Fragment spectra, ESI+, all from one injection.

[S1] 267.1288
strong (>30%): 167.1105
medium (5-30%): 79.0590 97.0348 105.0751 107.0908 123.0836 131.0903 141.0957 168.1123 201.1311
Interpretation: Precursor loses C6H10O5 to 105.0751. It comes off at 240 s.

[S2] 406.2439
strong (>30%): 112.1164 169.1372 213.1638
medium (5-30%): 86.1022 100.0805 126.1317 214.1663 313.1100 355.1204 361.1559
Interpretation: Best ion formula, uncertain: C17H37NNaO8+. This ion alone may not settle the call. Much of the strong signal is not assigned to this ion. It comes off at 251 s.

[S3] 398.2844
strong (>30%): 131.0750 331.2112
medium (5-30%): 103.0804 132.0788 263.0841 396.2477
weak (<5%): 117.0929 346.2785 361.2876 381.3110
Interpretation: Formula candidates: C21H40N3O2S+ 0.08. It comes off at 271 s.

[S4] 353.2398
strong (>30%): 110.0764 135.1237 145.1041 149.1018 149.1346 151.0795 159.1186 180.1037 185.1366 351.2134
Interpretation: No annotation. It comes off at 288 s.

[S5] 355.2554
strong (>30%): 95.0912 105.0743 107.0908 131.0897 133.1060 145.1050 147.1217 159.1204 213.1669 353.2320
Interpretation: Unknown. It comes off at 297 s.

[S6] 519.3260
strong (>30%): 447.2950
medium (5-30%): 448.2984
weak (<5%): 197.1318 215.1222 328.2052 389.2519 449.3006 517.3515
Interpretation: Formula candidates: C30H48O5P+ 0.09. It comes off at 313 s.

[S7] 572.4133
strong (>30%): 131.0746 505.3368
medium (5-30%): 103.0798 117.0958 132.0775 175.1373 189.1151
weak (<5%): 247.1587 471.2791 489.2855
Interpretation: Best ion formula, uncertain: C31H58NO8+. The call may need more than this one scan. It comes off at 332 s.

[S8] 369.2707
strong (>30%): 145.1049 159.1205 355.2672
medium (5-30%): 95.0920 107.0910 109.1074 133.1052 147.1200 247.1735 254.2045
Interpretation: Formula candidates: C19H37N4OS+ 0.09. It comes off at 334 s.

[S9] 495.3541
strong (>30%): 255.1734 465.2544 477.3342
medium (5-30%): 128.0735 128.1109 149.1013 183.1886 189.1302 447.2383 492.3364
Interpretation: Best ion formula, uncertain: C28H48NO6+. What was isolated is the M+1 isotope of that ion. It comes off at 335 s.

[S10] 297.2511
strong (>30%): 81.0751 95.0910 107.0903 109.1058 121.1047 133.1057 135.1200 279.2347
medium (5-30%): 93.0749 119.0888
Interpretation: No confident match or formula. It comes off at 348 s.

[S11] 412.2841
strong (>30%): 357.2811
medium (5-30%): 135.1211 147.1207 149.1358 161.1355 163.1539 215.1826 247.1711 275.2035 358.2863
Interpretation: Best ion formula, uncertain: C26H38NO3+. The call may need more than this one scan. It comes off at 375 s.

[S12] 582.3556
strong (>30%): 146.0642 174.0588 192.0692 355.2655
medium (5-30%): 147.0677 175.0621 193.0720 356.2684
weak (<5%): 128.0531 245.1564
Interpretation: Best ion formula, uncertain: C30H50N3O6S+. What was isolated is the M+2 isotope of that ion. It comes off at 379 s.

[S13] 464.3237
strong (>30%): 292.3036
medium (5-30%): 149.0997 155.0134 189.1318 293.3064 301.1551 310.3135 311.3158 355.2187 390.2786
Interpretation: Formula candidates: C27H46NO3S+ 0.20. It comes off at 418 s.

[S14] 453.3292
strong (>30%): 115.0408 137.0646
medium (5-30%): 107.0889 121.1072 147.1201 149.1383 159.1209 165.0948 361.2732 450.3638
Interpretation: No annotation. It comes off at 419 s.

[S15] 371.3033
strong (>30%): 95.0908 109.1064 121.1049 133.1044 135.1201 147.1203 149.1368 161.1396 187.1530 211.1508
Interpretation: No annotation. It comes off at 427 s.

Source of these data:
Sample origin: Mus musculus
Acquired on: impact
Extract: 50% methanol
Time: day 28 post-infection
Material: feces
Treatment: Trypanosoma cruzi infection (CL+Luc)
Infection phase: post
Method: LC-MS C18 positive ESI, maXis Impact
Latitude and longitude as deposited: 32.84 N, 117.26 W
Health: Chagas disease (infected)
